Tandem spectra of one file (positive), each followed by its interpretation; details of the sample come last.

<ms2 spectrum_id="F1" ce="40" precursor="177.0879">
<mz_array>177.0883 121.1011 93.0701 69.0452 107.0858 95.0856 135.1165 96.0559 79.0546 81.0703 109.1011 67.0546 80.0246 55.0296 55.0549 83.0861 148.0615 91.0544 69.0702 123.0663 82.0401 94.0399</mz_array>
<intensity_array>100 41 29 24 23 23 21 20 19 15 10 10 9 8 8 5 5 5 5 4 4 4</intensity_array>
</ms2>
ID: Ion C7H9N6+, likely [M+H]+ of C7H8N6; structure open. Retention time: 393 s.

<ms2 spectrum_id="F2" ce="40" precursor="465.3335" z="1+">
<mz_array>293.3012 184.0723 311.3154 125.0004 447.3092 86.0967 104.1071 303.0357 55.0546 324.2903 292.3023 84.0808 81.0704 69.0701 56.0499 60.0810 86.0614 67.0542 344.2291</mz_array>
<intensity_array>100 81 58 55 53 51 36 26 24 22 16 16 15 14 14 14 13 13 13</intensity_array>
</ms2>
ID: By mass alone: 104.1071 C5H14NO+, 86.0967 C5H12N+, 84.0808 C5H10N+, 81.0704 C6H9+, 69.0701 C5H9+, 67.0542 C5H7+, 60.0810 C3H10N+, 56.0499 C3H6N+, 55.0546 C4H7+. Possible markers: 104.1071 (choline), 84.0808 (lysine or pipecolate immonium). Retention time: 391 s.

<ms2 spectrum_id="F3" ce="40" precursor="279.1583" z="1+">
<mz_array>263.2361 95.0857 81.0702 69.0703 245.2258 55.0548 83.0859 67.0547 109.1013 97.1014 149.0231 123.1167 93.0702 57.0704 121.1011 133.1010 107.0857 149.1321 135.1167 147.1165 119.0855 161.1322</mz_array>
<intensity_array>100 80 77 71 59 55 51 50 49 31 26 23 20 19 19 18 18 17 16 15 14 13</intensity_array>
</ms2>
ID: Ion C16H23O4+, likely [M+H]+ of C16H22O4; structure open. Likely class: Benzene and substituted derivatives. Estimated probability 0.98. Retention time: 392 s.
Fragment ions: 55.0548 C4H7+; 57.0704 C4H9+; 67.0547 C5H7+; 69.0703 C5H9+; 81.0702 C6H9+; 83.0859 C6H11+; 93.0702 C7H9+; 95.0857 C7H11+; 97.1014 C7H13+; 107.0857 C8H11+; 109.1013 C8H13+; 119.0855 C9H11+; 121.1011 C9H13+; 123.1167 C9H15+; 133.1010 C10H13+; 135.1167 C10H15+; 147.1165 C11H15+; 149.0231 C8H5O3+; 149.1321 C11H17+; 161.1322 C12H17+
Chance of each structure for C16H22O4 [M+H]+: Dibutyl phthalate, CCCCOC(=O)c1ccccc1C(=O)OCCCC (0.30); Diisobutyl phthalate, CC(C)COC(=O)c1ccccc1C(=O)OCC(C)C (0.11); none of these (0.59)

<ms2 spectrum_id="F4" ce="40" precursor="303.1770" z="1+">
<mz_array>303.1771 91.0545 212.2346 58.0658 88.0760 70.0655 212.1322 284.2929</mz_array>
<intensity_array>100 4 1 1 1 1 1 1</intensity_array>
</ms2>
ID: By mass alone: 91.0545 C7H7+, 88.0760 C4H10NO+, 70.0655 C4H8N+, 58.0658 C3H8N+. Possible markers: 91.0545 (benzyl or tropylium), 70.0655 (proline immonium). Retention time: 390 s.

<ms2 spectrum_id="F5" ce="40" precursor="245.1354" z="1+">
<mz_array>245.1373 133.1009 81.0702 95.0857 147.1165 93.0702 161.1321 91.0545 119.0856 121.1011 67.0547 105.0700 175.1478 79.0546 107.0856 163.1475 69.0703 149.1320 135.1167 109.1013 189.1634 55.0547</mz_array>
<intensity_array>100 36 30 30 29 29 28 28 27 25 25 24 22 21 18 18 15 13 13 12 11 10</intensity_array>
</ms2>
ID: Ranked ion formulas (unconfirmed): C16H21S+ 0.87. Assuming C16H21S+: fragment formulas: 175.1478 C13H19+, 163.1475 C12H19+, 161.1321 C12H17+, 149.1320 C11H17+, 147.1165 C11H15+, 135.1167 C10H15+, 133.1009 C10H13+, 121.1011 C9H13+, 119.0856 C9H11+, 109.1013 C8H13+, 107.0856 C8H11+, 105.0700 C8H9+, 95.0857 C7H11+, 93.0702 C7H9+, 91.0545 C7H7+, 81.0702 C6H9+, 79.0546 C6H7+, 69.0703 C5H9+, 67.0547 C5H7+, 55.0547 C4H7+. The spectrum may be mixed. Retention time: 391 s.

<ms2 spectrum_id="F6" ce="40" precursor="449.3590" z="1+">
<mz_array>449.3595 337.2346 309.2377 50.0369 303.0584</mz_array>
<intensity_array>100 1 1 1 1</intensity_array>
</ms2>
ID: Ion formula probably C26H50NaO4+. Retention time: 393 s.

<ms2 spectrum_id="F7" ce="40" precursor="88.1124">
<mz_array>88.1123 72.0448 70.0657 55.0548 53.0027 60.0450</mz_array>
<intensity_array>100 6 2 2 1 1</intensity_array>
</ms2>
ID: No confident match or formula. Retention time: 390 s.

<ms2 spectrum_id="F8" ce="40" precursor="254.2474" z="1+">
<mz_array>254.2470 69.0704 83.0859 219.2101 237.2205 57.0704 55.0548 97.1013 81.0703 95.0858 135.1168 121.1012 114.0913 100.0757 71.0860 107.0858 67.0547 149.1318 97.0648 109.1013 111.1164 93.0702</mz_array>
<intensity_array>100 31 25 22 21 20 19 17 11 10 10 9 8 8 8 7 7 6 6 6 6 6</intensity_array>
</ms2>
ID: Ion C16H32NO+, likely [M+H]+ of C16H31NO; structure open. Estimated probability 0.75. Retention time: 390 s.
Fragment ions: 55.0548 C4H7+; 57.0704 C4H9+; 67.0547 C5H7+; 69.0704 C5H9+; 71.0860 C5H11+; 81.0703 C6H9+; 83.0859 C6H11+; 93.0702 C7H9+; 95.0858 C7H11+; 97.0648 C6H9O+; 97.1013 C7H13+; 100.0757 C5H10NO+; 107.0858 C8H11+; 109.1013 C8H13+; 111.1164 C8H15+; 114.0913 C6H12NO+; 121.1012 C9H13+; 135.1168 C10H15+; 219.2101 C16H27+ (H2O + NH3 lost); 254.2470 precursor

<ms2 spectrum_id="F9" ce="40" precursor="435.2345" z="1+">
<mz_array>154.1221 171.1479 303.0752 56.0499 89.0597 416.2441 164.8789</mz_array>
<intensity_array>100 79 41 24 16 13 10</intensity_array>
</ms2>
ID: Composition C19H40KO8+; not identified further. This ion alone may not settle the call. Retention time: 391 s.

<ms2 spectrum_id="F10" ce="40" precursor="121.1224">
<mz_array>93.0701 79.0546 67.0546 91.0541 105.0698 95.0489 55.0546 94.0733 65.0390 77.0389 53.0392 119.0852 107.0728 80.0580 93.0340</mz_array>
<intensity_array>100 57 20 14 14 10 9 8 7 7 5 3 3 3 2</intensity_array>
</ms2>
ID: Unassigned. Retention time: 391 s.

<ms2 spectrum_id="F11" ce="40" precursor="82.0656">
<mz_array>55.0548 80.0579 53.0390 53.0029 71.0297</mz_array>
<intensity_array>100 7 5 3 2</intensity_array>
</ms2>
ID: Ion formula probably C5H8N+. Estimated probability 0.64. Retention time: 391 s.
Fragment ions: 53.0390 C4H5+ (CH3N lost); 55.0548 C4H7+ (HCN lost)

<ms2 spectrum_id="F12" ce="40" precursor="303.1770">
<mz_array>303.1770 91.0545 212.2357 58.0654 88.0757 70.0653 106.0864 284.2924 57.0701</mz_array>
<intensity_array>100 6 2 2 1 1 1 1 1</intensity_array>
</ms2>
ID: By mass alone: 106.0864 C4H12NO2+, 91.0545 C7H7+, 88.0757 C4H10NO+, 70.0653 C4H8N+, 58.0654 C3H8N+, 57.0701 C4H9+. Possible markers: 91.0545 (benzyl or tropylium), 70.0653 (proline immonium). Retention time: 393 s.

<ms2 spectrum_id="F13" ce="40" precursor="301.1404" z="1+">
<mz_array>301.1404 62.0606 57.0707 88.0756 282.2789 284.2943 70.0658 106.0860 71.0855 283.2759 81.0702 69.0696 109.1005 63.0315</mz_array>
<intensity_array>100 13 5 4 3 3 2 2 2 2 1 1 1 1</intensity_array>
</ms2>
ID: By mass alone: 106.0860 C4H12NO2+, 88.0756 C4H10NO+, 81.0702 C6H9+, 71.0855 C5H11+, 70.0658 C4H8N+, 69.0696 C5H9+, 62.0606 C2H8NO+. Possible markers: 70.0658 (proline immonium). Retention time: 391 s.

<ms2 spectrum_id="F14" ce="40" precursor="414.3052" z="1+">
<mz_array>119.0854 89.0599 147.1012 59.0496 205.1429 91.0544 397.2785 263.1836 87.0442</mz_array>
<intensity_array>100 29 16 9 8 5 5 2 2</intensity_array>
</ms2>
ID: Ion C19H44NO8+, likely [M+NH4]+ of C19H40O8; structure open. Estimated probability 0.76. Retention time: 392 s.
Fragment ions: 59.0496 C3H7O+; 89.0599 C4H9O2+; 91.0544 C7H7+; 119.0854 C9H11+; 147.1012 C7H15O3+; 205.1429 C10H21O4+; 397.2785 C19H41O8+ (NH3 lost)

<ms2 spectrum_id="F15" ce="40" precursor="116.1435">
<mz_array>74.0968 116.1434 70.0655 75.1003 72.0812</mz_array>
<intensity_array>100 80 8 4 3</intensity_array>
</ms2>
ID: Ion C7H18N+, likely [M+H]+ of C7H17N; structure open. Estimated probability 0.89. Retention time: 391 s.
Fragment ions: 74.0968 C4H12N+ (C3H6 lost); 116.1434 precursor
Chance of each structure for C7H17N [M+H]+: Butylisopropylamine, CCCCNC(C)C (0.17); methanidyl(dipropyl)azanium, [CH2-][NH+](CCC)CCC (0.03); none of these (0.80)

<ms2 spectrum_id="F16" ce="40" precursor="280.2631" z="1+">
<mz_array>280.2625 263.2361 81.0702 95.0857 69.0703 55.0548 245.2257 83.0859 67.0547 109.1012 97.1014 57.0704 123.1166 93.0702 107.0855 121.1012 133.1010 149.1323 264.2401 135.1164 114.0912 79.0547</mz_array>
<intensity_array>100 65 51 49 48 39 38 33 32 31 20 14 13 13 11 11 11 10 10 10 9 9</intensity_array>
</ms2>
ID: Composition C18H34NO+; not identified further. Likely class: Fatty Acyls. Possibly formed in the source. Estimated probability 1.00. Retention time: 392 s.
Fragment ions: 55.0548 C4H7+; 57.0704 C4H9+; 67.0547 C5H7+; 69.0703 C5H9+; 79.0547 C6H7+; 81.0702 C6H9+; 83.0859 C6H11+; 93.0702 C7H9+; 95.0857 C7H11+; 97.1014 C7H13+; 107.0855 C8H11+; 109.1012 C8H13+; 114.0912 C6H12NO+; 121.1012 C9H13+; 123.1166 C9H15+; 133.1010 C10H13+; 135.1164 C10H15+; 149.1323 C11H17+; 245.2257 C18H29+ (H2O + NH3 lost); 280.2625 precursor

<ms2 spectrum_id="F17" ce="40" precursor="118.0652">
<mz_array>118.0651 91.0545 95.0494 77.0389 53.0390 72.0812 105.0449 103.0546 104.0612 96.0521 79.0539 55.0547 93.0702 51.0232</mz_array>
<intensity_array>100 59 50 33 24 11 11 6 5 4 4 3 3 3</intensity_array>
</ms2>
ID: Ion formula probably C8H8N+. Possibly formed in the source. Estimated probability 0.64. Retention time: 392 s.
Fragment ions: 51.0232 C4H3+ (C4H5N lost); 53.0390 C4H5+ (C4H3N lost); 77.0389 C6H5+ (C2H3N lost); 79.0539 C6H7+ (C2HN lost); 91.0545 C7H7+ (HCN lost); 118.0651 precursor

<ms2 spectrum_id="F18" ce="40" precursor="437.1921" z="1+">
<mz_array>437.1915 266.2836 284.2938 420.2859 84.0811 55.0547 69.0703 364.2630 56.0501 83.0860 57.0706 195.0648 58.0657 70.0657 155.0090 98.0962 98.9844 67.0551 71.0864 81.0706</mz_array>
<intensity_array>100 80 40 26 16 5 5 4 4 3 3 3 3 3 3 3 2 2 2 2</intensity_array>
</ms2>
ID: By mass alone: 84.0811 C5H10N+, 69.0703 C5H9+, 55.0547 C4H7+. Possible markers: 84.0811 (lysine or pipecolate immonium). Retention time: 390 s.

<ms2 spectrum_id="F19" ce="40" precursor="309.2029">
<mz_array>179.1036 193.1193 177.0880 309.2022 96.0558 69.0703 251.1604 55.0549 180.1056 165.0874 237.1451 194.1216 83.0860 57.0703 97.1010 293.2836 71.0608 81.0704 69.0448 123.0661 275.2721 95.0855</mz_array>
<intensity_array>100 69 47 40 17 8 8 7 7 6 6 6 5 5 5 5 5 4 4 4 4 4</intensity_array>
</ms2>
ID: Ion formula probably C16H30NaO4+. This spectrum alone may not be enough to confirm it. Estimated probability 0.82. Retention time: 392 s.
Fragment ions: 55.0549 C4H7+; 57.0703 C4H9+; 69.0703 C5H9+; 81.0704 C6H9+; 83.0860 C6H11+; 97.1010 C7H13+; 177.0880 C9H14NaO2+; 179.1036 C9H16NaO2+; 193.1193 C10H18NaO2+; 309.2022 precursor

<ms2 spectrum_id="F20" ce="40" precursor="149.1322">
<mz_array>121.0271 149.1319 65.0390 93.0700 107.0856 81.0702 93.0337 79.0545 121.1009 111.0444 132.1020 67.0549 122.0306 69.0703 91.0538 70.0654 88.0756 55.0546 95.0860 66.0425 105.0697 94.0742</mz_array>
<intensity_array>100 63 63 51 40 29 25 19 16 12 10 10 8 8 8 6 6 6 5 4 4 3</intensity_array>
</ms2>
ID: Composition C11H17+; not identified further. Possibly formed in the source. Estimated probability 1.00. The spectrum may be mixed. Retention time: 393 s.
Fragment ions: 55.0546 C4H7+ (C7H10 lost); 65.0390 C5H5+ (C6H12 lost); 67.0549 C5H7+ (C6H10 lost); 69.0703 C5H9+ (C6H8 lost); 79.0545 C6H7+ (C5H10 lost); 81.0702 C6H9+ (C5H8 lost); 91.0538 C7H7+ (C4H10 lost); 93.0700 C7H9+ (C4H8 lost); 95.0860 C7H11+ (C4H6 lost); 107.0856 C8H11+ (C3H6 lost); 121.1009 C9H13+ (C2H4 lost); 149.1319 precursor

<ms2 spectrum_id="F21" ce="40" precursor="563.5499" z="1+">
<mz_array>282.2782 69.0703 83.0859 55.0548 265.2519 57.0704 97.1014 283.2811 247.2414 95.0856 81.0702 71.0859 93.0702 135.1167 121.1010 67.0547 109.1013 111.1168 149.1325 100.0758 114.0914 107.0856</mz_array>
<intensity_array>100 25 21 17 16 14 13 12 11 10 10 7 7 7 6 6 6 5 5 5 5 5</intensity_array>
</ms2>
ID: Composition C36H71N2O2+; not identified further. Likely class: Fatty Acyls. Estimated probability 0.94. Retention time: 392 s.
Fragment ions: 55.0548 C4H7+; 57.0704 C4H9+; 67.0547 C5H7+; 69.0703 C5H9+; 71.0859 C5H11+; 81.0702 C6H9+; 83.0859 C6H11+; 93.0702 C7H9+; 95.0856 C7H11+; 97.1014 C7H13+; 100.0758 C5H10NO+; 107.0856 C8H11+; 109.1013 C8H13+; 111.1168 C8H15+; 114.0914 C6H12NO+; 121.1010 C9H13+; 135.1167 C10H15+; 149.1325 C11H17+; 247.2414 C18H31+; 265.2519 C18H33O+

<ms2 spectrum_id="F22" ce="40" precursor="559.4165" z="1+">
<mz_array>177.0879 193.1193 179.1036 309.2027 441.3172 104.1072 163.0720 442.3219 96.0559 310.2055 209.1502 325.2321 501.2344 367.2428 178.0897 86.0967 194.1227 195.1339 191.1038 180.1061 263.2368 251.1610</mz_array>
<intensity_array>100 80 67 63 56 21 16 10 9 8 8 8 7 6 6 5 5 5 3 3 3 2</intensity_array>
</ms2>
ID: By mass alone: 104.1072 C5H14NO+, 96.0559 C4H6N3+, 86.0967 C5H12N+. Possible markers: 104.1072 (choline). Retention time: 391 s.

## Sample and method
Organism or sample type: Homo sapiens
Acquired on: Thermo Q Exactive HF-X Orbitrap
This injection: strain: SNU-668 Erastin-resistant; method: positive ion mode; genotype: non-targeting control shRNA; material: gastric cancer cells; sample source: NC6; treatment: Control
Data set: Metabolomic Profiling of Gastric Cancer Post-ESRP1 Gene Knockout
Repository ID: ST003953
